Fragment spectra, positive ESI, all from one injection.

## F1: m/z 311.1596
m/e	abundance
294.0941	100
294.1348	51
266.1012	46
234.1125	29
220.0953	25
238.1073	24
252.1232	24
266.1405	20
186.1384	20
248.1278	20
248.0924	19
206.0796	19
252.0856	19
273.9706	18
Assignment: Losses from the precursor: C2H7N to 266.1012, C3H9N to 252.0856, C3H9NO2 to 220.0953. Observed at 1.4 min.

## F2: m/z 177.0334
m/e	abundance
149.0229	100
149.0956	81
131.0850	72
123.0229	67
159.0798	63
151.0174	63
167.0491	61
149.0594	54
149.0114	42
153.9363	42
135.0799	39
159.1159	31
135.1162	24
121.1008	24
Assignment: Unassigned. Observed at 0.9 min.

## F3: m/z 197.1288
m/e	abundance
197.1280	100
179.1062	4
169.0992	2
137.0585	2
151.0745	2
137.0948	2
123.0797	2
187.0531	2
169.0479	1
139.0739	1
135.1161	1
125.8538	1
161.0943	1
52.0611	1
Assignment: By mass alone: 135.1161 C10H15+, 123.0797 C8H11O+. Observed at 1.2 min.

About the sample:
Source given for the study: environmental samples
Instrument: Q Exactive
Material: deep seawater dissolved organic matter
Setting: Station M, Pacific, deep water (>500 m)
Dataset: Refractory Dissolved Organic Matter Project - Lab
